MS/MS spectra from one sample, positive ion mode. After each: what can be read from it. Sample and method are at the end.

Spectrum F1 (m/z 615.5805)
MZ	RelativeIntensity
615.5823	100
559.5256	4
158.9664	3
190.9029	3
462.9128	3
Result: The ion is C38H76N2NaO2+. Another ion of the same compound would help confirm this. Eluted at 11.7 min.

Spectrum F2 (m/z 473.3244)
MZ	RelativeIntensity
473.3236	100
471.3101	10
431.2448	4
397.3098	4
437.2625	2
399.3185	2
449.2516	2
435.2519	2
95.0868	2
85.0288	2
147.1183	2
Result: Tentative composition C27H46NaO5+. This scan alone may not settle the call. Eluted at 6.1 min.

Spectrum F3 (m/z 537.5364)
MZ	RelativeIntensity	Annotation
282.2801	100	C18H36NO+
283.2834	21
299.3065	19	C18H39N2O+
281.2959	16	C18H37N2+
300.3094	4
Result: Tentatively N-[2-(hexadecanoylamino)ethyl]hexadecanamide, CCCCCCCCCCCCCCCC(=O)NCCNC(=O)CCCCCCCCCCCCCCC or a related isomer (C34H68N2O2, [M+H]+). Eluted at 11.4 min.
Structure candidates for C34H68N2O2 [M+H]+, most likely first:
0.68 N-[2-(hexadecanoylamino)ethyl]hexadecanamide, CCCCCCCCCCCCCCCC(=O)NCCNC(=O)CCCCCCCCCCCCCCC
0.32 not listed

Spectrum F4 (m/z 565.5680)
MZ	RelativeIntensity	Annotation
310.3116	100	C20H40NO+
282.2801	97	C18H36NO+
299.3063	23	C18H39N2O+
327.3383	22	C20H43N2O+
311.3149	21
309.3277	19	C20H41N2+
283.2839	18
281.2967	18	C18H37N2+
565.5681	7	C36H73N2O2+ precursor
328.3407	5
300.3098	5
Result: [M+H]+ of C36H72N2O2; probably N-[2-(hexadecanoylamino)ethyl]octadecanamide, CCCCCCCCCCCCCCCCCC(=O)NCCNC(=O)CCCCCCCCCCCCCCC or a near isomer. Likely class: Fatty Acyls. Eluted at 9.7 min.
Structure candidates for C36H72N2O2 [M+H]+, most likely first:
0.73 N-[2-(hexadecanoylamino)ethyl]octadecanamide, CCCCCCCCCCCCCCCCCC(=O)NCCNC(=O)CCCCCCCCCCCCCCC
0.27 not listed

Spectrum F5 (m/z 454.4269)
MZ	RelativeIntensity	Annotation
270.3164	100	C18H40N+
166.1225	74	C10H16NO+
138.1278	68	C9H16N+
184.1331	44	C10H18NO2+
408.4221	25	C27H54NO+ (loss of CH2O2)
268.3009	24	C18H38N+
436.4168	18	C28H54NO2+ (loss of H2O)
271.3180	15
167.1265	13
437.4229	11
409.4256	10
93.0700	9	C7H9+
139.1318	7
185.1346	7
85.1011	5	C6H13+
269.3041	5
121.1028	5
139.1129	4
Result: Tentatively 10-(octadecylamino)-10-oxodecanoic acid, CCCCCCCCCCCCCCCCCCNC(=O)CCCCCCCCC(=O)O or a related isomer (C28H55NO3, [M+H]+). Eluted at 9.2 min.
Structure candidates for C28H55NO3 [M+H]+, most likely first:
0.69 10-(octadecylamino)-10-oxodecanoic acid, CCCCCCCCCCCCCCCCCCNC(=O)CCCCCCCCC(=O)O
0.31 not listed

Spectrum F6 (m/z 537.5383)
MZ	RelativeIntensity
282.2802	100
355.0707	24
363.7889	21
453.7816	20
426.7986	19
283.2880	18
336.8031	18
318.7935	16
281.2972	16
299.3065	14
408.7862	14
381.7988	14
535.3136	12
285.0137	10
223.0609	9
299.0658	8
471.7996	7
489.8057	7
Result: Tentative composition C34H69N2O2+. This scan alone may not settle the call. Some main peaks are unassigned, so the spectrum may be mixed. Eluted at 10.6 min.

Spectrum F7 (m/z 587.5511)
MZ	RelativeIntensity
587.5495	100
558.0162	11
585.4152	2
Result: The ion is C36H72N2NaO2+. Another ion of the same compound would help confirm this. Eluted at 9.7 min.

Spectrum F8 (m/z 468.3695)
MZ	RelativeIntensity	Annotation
397.3112	100	C27H41O2+ (loss of H9NO3)
398.3126	30
415.3204	21	C27H43O3+ (loss of 2 H2O + NH3)
213.1627	9
255.2097	7	C19H27+
109.1015	6	C8H13+
399.3094	6	C23H43O5+ (loss of C4H7N)
145.1015	6	C11H13+
199.1482	6	C15H19+
241.1922	5
395.2980	5
227.1790	4	C17H23+
Result: [M+NH4]+ of C27H46O5, probably trihydroxycholestanoic acid, CC(CCCC(C)C1CCC2C3C(O)CC4CC(O)CCC4(C)C3CC(O)C12C)C(=O)O. Eluted at 6.1 min.
Structure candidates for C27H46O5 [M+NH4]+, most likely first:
0.74 trihydroxycholestanoic acid, CC(CCCC(C)C1CCC2C3C(O)CC4CC(O)CCC4(C)C3CC(O)C12C)C(=O)O
0.03 CC(CCCC(C)C1CC(O)C2C3C(O)CC4CC(O)CCC4(C)C3CCC12C)C(=O)O
0.23 not listed

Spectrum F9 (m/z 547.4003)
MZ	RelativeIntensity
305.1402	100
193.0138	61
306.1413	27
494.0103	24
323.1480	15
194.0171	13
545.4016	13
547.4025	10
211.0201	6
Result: The ion is C33H55O6+. This scan alone may not settle the call. Eluted at 10.7 min.

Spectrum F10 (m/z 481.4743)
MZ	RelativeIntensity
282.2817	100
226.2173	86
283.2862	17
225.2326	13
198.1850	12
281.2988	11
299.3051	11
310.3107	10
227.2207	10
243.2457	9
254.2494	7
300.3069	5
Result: Likely formula C30H60N2O2 ([M+H]+, ion C30H61N2O2+). Eluted at 10.0 min.

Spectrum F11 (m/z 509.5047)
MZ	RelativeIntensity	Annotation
254.2485	100	C16H32NO+
282.2812	98
283.2835	18
281.2960	16	C18H37N2+
255.2524	16
226.2168	15	C14H28NO+
253.2618	13
299.3062	13	C18H39N2O+
310.3110	11	C20H40NO+
271.2744	11	C16H35N2O+
300.3145	5
Result: Tentatively N-[2-(tetradecanoylamino)ethyl]hexadecanamide, CCCCCCCCCCCCCCCC(=O)NCCNC(=O)CCCCCCCCCCCCC or a related isomer (C32H64N2O2, [M+H]+). Eluted at 10.6 min.
Structure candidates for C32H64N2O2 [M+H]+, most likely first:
0.50 N-[2-(tetradecanoylamino)ethyl]hexadecanamide, CCCCCCCCCCCCCCCC(=O)NCCNC(=O)CCCCCCCCCCCCC
0.50 not listed

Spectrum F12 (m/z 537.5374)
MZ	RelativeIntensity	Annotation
282.2795	100	C18H36NO+
283.2820	19
363.7914	17
408.7873	13
299.3059	12	C18H39N2O+
318.7950	12
355.0742	10
285.0096	10
356.0739	10
381.8001	9
299.0654	9
284.2933	8
281.2911	7
311.2950	7	C20H39O2+
223.0654	7
471.7877	7
319.8065	7
363.1703	7
Result: Tentative composition C34H69N2O2+. Eluted at 10.0 min.
Structure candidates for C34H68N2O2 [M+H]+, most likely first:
0.40 N-[2-(hexadecanoylamino)ethyl]hexadecanamide, CCCCCCCCCCCCCCCC(=O)NCCNC(=O)CCCCCCCCCCCCCCC
0.60 not listed

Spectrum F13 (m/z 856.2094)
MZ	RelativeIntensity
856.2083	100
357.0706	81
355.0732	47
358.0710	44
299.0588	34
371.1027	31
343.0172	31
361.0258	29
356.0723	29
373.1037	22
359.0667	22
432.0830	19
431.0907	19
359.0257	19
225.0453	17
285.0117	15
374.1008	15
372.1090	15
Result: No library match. No confident formula. Eluted at 10.4 min.

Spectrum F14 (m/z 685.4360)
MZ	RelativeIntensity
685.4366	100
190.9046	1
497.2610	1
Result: Tentative composition C42H63NaO4P+. Another ion of the same compound would help confirm this. Eluted at 11.2 min.

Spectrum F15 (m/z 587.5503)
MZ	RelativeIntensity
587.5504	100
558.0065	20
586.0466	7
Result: The ion is C36H72N2NaO2+. Another ion of the same compound would help confirm this. Eluted at 9.6 min.

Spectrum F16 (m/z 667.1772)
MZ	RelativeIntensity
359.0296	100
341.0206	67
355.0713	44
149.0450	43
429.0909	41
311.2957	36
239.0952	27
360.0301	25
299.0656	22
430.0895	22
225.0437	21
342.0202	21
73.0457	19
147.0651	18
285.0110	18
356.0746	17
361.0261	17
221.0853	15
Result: Reads as siloxane background ion. Eluted at 9.5 min.

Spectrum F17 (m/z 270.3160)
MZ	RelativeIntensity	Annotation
270.3156	100	C18H40N+ precursor
158.1910	41	C10H24N+
156.1775	4
159.1950	3
95.0863	3
Result: [M]+ of C18H40N, probably Dimethyldioctylammonium, CCCCCCCC[N+](C)(C)CCCCCCCC. Eluted at 6.1 min.
Structure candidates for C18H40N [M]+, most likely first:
0.83 Dimethyldioctylammonium, CCCCCCCC[N+](C)(C)CCCCCCCC
0.17 not listed

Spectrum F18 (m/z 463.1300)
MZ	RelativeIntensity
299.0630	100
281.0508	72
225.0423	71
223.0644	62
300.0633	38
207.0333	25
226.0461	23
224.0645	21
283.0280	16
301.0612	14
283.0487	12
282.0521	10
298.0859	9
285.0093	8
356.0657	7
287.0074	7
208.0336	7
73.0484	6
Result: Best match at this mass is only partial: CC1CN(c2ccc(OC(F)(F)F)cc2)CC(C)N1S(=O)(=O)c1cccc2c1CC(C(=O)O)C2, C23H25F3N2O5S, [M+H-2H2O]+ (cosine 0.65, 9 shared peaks). No confident formula. Eluted at 7.7 min.

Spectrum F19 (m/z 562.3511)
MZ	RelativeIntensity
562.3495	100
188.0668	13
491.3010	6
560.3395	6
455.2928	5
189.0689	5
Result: The ion is C33H49NNaO5+. This scan alone may not settle the call. Eluted at 6.3 min.

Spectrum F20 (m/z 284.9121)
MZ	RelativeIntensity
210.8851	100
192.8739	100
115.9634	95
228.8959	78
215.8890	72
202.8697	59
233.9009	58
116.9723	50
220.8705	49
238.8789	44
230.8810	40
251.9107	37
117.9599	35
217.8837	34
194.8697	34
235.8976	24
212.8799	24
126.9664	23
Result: Reads as inorganic or metal-containing ion. Eluted at 10.8 min.

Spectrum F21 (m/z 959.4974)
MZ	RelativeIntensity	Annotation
959.5001	100	C49H76NaO17+ precursor
169.0493	12	C8H9O4+
109.0281	4	C6H5O2+
127.0364	3	C4H8NaO3+
331.1033	3	C14H19O9+
332.0922	2
170.0538	2
Result: Tentative composition C49H76NaO17+. This scan alone may not settle the call. Eluted at 6.6 min.

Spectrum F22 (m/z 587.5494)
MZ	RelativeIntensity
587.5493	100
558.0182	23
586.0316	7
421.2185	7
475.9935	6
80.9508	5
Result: The ion is C36H72N2NaO2+. Another ion of the same compound would help confirm this. Eluted at 10.2 min.

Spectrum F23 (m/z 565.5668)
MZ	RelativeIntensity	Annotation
310.3113	100	C20H40NO+
282.2802	83	C18H36NO+
327.3374	30	C20H43N2O+
311.3159	29
299.3098	21
281.2946	19	C18H37N2+
283.2847	19
309.3255	18	C20H41N2+
300.3111	9
565.5644	8	C36H73N2O2+ precursor
328.3454	7
Result: [M+H]+ of C36H72N2O2; probably N-[2-(hexadecanoylamino)ethyl]octadecanamide, CCCCCCCCCCCCCCCCCC(=O)NCCNC(=O)CCCCCCCCCCCCCCC or a near isomer. Likely class: Fatty Acyls. Eluted at 10.2 min.
Structure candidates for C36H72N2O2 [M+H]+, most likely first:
0.73 N-[2-(hexadecanoylamino)ethyl]octadecanamide, CCCCCCCCCCCCCCCCCC(=O)NCCNC(=O)CCCCCCCCCCCCCCC
0.27 not listed

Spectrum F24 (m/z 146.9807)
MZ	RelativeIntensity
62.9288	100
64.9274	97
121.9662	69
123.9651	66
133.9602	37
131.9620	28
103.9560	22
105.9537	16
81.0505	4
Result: Reads as inorganic or metal-containing ion. Eluted at 9.8 min.

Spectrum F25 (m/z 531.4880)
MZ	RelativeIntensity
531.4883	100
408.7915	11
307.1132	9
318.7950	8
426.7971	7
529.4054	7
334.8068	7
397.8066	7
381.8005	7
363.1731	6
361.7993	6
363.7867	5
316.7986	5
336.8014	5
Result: The ion is C32H64N2NaO2+. Another ion of the same compound would help confirm this. Eluted at 10.6 min.

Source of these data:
Source: Acinonyx jubatus
Acquired on: maXis
Treatment: diet transition phase 3
Method: C18 UHPLC, maXis Q-TOF, positive mode
Extract: 50% methanol
Material: feces
Study: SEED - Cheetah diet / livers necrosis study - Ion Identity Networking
Tags: cheetah, liver, diet, food, fecal
Accession: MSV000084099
